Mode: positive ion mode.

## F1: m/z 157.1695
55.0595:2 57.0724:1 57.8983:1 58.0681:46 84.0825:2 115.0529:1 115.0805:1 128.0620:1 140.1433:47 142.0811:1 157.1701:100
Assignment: Losses from the precursor: NH3 to 140.1433. Low-mass fragments fit 140.1433 C9H18N+. Retention 29 s.

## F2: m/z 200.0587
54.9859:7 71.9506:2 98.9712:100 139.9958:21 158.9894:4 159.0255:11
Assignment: Reads as calcium adduct ion (CaC7H14NO3+). (p = 0.58). Retention 7 s.

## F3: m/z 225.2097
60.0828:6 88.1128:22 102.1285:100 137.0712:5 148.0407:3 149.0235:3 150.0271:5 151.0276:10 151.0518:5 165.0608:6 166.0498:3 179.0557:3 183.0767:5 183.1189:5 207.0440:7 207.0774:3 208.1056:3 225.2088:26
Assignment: Low-mass fragments fit 102.1285 C6H16N+, 88.1128 C5H14N+. Retention 20 s.

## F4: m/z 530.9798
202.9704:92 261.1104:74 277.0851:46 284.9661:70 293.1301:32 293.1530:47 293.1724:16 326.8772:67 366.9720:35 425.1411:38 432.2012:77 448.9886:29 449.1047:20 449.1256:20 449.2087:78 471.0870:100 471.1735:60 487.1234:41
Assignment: Likely inorganic or metal-containing ion. A better scan would help confirm this. (p = 0.61). Retention 26 s.

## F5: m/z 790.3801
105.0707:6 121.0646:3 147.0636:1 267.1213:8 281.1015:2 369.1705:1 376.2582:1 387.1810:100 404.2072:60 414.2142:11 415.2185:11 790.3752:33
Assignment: Best ion formula, uncertain: C44H56NO12+. This ion alone may not settle the call. (p = 0.71). Retention 31 s.
Peak formulas, by exact mass: 105.0707 C8H9+ | 267.1213 C14H19O5+ | 387.1810 C22H27O6+ | 404.2072 C22H30NO6+ | 414.2142 C20H32NO8+ | 415.2185 C17H35O11+ | 790.3752 C44H56NO12+ (precursor)

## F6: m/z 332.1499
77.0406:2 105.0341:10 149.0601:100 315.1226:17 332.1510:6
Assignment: Likely Diethylene glycol dibenzoate, O=C(OCCOCCOC(=O)c1ccccc1)c1ccccc1 (C18H18O5, [M+NH4]+). Likely class: Benzene and substituted derivatives. (p = 0.87). Retention 39 s.
Peak formulas, by exact mass: 105.0341 C7H5O+ benzoyl | 149.0601 C9H9O2+ loss of C9H13NO3 | 315.1226 C18H19O5+ loss of NH3 | 332.1510 C18H22NO5+ (precursor)
Ranked candidates for C18H18O5 [M+NH4]+: Diethylene glycol dibenzoate, O=C(OCCOCCOC(=O)c1ccccc1)c1ccccc1, p=87% | none of these, p=13%

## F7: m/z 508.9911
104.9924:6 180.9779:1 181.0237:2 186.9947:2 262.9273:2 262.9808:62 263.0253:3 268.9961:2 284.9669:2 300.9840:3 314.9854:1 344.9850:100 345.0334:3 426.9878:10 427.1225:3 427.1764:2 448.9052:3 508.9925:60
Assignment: Likely inorganic or metal-containing ion. (p = 0.80). Retention 23 s.

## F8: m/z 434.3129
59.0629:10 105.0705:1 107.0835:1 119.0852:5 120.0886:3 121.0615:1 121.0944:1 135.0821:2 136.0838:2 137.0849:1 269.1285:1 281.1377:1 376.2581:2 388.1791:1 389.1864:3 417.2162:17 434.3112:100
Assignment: Low-mass fragments fit 119.0852 C9H11+, 105.0705 C8H9+. Retention 32 s.

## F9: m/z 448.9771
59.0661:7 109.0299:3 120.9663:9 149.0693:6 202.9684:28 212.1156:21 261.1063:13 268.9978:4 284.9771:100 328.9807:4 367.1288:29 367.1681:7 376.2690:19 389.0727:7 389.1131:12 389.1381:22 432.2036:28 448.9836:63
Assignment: Likely inorganic or metal-containing ion. A better scan would help confirm this. (p = 0.62). Retention 25 s.

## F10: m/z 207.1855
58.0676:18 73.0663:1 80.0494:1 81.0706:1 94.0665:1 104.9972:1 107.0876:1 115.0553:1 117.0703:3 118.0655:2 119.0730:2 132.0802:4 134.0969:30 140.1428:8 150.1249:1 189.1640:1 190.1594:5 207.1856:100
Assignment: C13H23N2+; most likely C13H22N2 as [M+H]+. No structure assigned. (p = 0.88). Retention 24 s.
Peak formulas, by exact mass: 134.0969 C9H12N+ loss of C4H11N | 140.1428 C9H18N+ loss of C4H5N | 190.1594 C13H20N+ loss of NH3 | 207.1856 C13H23N2+ (precursor)
Ranked candidates for C13H22N2 [M+H]+: 2,2,6,6-tetramethyl-4-pyrrol-1-ylpiperidine, CC1(C)CC(n2cccc2)CC(C)(C)N1, p=15% | 2,2,6,6-tetramethyl-4-(1H-pyrrol-2-yl)piperidine, CC1(C)CC(c2ccc[nH]2)CC(C)(C)N1, p=7% | none of these, p=78%

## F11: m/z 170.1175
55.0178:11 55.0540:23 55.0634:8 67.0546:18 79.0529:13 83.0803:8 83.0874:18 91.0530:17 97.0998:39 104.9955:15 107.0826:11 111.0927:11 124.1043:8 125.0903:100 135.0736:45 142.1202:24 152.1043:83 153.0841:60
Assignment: Best ion formula, uncertain: C9H16NO2+. This ion alone may not settle the call. Retention 21 s.

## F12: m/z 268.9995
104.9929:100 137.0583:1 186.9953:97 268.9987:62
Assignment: Reads as salt cluster ion (C6H9O6Na4+). A better scan would help confirm this. (p = 0.95). Retention 22 s.

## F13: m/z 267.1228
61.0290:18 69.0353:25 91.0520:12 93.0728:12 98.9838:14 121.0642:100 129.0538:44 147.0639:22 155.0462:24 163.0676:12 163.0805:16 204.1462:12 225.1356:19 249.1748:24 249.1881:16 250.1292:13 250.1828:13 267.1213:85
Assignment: Best ion formula, uncertain: C14H19O5+. A better scan would help confirm this. Retention 32 s.

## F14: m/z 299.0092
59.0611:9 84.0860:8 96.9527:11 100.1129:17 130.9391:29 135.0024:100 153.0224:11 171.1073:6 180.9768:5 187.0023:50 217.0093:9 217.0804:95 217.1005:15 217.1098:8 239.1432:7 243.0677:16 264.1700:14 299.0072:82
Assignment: Low-mass fragments fit 59.0611 C2H7N2+. Retention 25 s.

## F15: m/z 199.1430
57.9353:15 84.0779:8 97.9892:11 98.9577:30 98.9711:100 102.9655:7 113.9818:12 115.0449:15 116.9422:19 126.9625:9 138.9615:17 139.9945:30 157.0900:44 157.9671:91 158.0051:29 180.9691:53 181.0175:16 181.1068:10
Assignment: No annotation. Retention 8 s.

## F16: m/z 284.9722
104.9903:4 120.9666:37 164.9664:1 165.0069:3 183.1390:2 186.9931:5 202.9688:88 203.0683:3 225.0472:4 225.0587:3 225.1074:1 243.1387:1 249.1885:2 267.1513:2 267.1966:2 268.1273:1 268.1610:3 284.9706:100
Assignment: Likely inorganic or metal-containing ion. (p = 0.80). Retention 25 s.

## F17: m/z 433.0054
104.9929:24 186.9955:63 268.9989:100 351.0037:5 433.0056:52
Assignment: Reads as salt cluster ion (C10H15O10Na6+). (p = 0.83). Retention 22 s.

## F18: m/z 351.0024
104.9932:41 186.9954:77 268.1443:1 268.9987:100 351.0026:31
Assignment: Reads as salt cluster ion (C8H12O8Na5+). (p = 0.88). Retention 22 s.

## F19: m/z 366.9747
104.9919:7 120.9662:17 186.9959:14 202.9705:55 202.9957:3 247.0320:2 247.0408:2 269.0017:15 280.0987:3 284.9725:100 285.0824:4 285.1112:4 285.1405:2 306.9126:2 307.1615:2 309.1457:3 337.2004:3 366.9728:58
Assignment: Likely inorganic or metal-containing ion. (p = 0.80). Retention 25 s.

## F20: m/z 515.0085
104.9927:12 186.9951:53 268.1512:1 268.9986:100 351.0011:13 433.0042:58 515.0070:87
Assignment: Reads as salt cluster ion (C12H18O12Na7+). (p = 0.92). Retention 23 s.

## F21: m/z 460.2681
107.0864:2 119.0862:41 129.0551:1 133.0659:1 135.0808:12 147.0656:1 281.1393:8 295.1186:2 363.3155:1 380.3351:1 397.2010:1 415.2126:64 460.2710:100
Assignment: Best ion formula, uncertain: C26H38NO6+. (p = 0.59). Retention 40 s.
Peak formulas, by exact mass: 119.0862 C9H11+ | 135.0808 C9H11O+ | 281.1393 C15H21O5+ loss of C11H17NO | 415.2126 C24H31O6+ loss of C2H7N | 460.2710 C26H38NO6+ (precursor)

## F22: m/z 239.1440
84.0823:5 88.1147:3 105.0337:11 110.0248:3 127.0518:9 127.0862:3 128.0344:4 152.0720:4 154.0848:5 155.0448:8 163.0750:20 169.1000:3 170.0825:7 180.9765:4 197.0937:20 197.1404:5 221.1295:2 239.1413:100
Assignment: No confident match or formula. Retention 9 s.

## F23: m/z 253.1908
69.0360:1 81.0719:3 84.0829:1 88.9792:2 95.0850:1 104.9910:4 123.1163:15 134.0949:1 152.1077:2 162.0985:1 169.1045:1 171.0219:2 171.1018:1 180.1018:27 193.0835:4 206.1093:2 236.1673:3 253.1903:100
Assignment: Best ion formula, uncertain: C14H25N2O2+. A better scan would help confirm this. (p = 0.79). Retention 24 s.
Peak formulas, by exact mass: 95.0850 C7H11+ loss of C7H14N2O2 | 123.1163 C9H15+ loss of C5H10N2O2 | 152.1077 C9H14NO+ loss of C5H11NO | 180.1018 C10H14NO2+ loss of C4H11N | 253.1903 C14H25N2O2+ (precursor)
Ranked candidates for C14H24N2O2 [M+H]+: 1-(2,2,6,6-tetramethylpiperidin-4-yl)piperidine-2,6-dione, CC1(C)CC(N2C(=O)CCCC2=O)CC(C)(C)N1, p=15% | CC1CC(=O)N(C2CC(C)(C)NC(C)(C)C2)C1=O, p=9% | none of these, p=76%

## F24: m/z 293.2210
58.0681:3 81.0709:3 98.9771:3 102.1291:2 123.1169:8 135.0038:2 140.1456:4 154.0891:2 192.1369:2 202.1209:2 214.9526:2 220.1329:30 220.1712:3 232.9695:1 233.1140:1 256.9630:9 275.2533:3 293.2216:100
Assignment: C17H29N2O2+; most likely C17H28N2O2 as [M+H]+. No structure assigned. A better scan would help confirm this. (p = 0.72). Retention 27 s.
Peak formulas, by exact mass: 81.0709 C6H9+ | 123.1169 C9H15+ loss of C8H14N2O2 | 220.1329 C13H18NO2+ loss of C4H11N | 220.1712 C14H22NO+ loss of C3H7NO | 293.2216 C17H29N2O2+ (precursor)
Ranked candidates for C17H28N2O2 [M+H]+: CC1(C)CC(n2c(O)c3c(c2O)CCCC3)CC(C)(C)N1, p=24% | none of these, p=76%

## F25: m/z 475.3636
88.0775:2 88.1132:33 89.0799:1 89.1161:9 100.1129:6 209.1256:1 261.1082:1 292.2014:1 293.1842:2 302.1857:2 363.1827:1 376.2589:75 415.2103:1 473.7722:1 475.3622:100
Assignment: Low-mass fragments fit 100.1129 C6H14N+, 88.1132 C5H14N+. Candidate ion formulas, none certain: C27H47N4O3+ (score 0.11, explains 63%). Retention 28 s.

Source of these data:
Source: Mus musculus
Study design: Lipidomics of plasma, kidney, sciatic nerve and retina from control (db/m) and diabetic (db/db) mice. The study compares diabetic with control animals within each tissue to look at microvascular complications.
Health: control
Material: retina
Genotype: db/m
Enos background: +/+
Study: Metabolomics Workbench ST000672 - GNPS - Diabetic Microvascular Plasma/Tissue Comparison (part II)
